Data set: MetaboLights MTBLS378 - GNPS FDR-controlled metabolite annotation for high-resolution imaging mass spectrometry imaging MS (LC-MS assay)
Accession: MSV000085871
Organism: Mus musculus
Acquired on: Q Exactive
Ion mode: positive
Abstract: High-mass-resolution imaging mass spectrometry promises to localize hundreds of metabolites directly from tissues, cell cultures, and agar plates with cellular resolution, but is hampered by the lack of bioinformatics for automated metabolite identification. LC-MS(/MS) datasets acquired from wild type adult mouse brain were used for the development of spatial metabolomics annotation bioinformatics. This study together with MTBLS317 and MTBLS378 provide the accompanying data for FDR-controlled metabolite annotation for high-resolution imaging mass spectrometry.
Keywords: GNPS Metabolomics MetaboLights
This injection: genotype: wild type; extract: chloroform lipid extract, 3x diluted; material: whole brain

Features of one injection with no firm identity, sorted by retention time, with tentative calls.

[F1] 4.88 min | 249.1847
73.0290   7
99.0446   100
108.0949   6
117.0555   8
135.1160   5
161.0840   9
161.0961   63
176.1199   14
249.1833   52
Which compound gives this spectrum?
Tentative formulas, best first: C16H25O2+ 0.85. If C16H25O2+: peaks explained: 161.0961 C11H13O+, 135.1160 C10H15+, 99.0446 C5H7O2+, 73.0290 C3H5O2+.

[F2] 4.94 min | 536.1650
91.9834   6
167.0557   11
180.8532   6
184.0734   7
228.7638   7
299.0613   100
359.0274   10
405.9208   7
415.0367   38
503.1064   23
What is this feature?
Reads as siloxane background ion.

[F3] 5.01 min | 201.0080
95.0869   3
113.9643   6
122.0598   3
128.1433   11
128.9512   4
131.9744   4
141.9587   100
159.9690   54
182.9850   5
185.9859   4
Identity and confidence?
Reads as inorganic or metal-containing ion.

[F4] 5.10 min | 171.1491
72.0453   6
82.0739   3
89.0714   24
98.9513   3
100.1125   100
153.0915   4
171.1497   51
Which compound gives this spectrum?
Likely formula C9H18N2O ([M+H]+, ion C9H19N2O+).
Peak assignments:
m/z 171.1497 precursor
m/z 100.1125 C6H14N+ loss of C3H5NO
m/z 89.0714 C3H9N2O+ loss of C6H10
m/z 72.0453 C3H6NO+ loss of C6H13N

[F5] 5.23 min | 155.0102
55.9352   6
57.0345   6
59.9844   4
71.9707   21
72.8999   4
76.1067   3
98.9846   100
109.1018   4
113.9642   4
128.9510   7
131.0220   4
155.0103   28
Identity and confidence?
Tentative composition C3H8O5P+. The call may need more than this one scan.
Peak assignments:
m/z 155.0103 precursor
m/z 98.9846 H4O4P+ loss of C3H4O
Candidates, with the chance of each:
0.22 Glycerol 3-phosphate, O=P(O)(O)OCC(O)CO as [M+H-H2O]+
0.03 hydroxyacetone phosphate, CC(=O)COP(=O)(O)O as [M+H]+
0.75 other

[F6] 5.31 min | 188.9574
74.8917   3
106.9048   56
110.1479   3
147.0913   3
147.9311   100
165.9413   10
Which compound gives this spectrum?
Reads as inorganic or metal-containing ion.

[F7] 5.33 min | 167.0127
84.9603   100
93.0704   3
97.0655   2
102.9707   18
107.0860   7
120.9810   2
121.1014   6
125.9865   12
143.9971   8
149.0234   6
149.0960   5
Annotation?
Reads as inorganic or metal-containing ion. A better scan would help confirm this.

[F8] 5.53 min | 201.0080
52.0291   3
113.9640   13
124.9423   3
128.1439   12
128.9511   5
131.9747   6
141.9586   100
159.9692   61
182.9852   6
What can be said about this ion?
Reads as inorganic or metal-containing ion.

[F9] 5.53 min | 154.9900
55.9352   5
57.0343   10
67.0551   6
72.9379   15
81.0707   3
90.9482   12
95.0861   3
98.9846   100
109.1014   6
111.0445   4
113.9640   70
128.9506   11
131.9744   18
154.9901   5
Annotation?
Reads as inorganic or metal-containing ion.

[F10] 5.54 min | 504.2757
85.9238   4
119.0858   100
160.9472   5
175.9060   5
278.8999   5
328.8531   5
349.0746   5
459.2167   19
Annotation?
Neutral losses: C2H7N to 459.2167. Small ions: 119.0858 C9H11+. Tentative formulas, best first: C31H38NO5+ 0.16.

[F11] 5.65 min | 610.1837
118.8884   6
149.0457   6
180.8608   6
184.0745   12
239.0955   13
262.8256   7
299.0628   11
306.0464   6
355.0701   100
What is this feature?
Reads as siloxane background ion.

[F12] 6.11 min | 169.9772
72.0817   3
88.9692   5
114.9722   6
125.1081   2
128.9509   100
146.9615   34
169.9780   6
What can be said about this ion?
Reads as inorganic or metal-containing ion.

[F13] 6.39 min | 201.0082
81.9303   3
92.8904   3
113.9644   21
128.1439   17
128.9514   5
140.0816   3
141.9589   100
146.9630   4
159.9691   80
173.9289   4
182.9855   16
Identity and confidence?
Reads as inorganic or metal-containing ion.

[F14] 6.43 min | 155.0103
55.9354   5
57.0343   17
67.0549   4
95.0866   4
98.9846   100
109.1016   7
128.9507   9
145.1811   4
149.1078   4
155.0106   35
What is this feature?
Composition C3H8O5P+; not identified further. A better scan would help confirm this.
Peak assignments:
m/z 155.0106 precursor
m/z 98.9846 H4O4P+ loss of C3H4O
m/z 57.0343 C3H5O+ loss of H3PO4
Candidates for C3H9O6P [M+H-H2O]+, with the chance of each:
0.30 Glycerol 3-phosphate, O=P(O)(O)OCC(O)CO
0.70 other

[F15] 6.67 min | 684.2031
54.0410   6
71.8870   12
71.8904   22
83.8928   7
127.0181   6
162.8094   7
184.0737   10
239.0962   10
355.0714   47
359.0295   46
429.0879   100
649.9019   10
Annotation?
Reads as siloxane background ion.
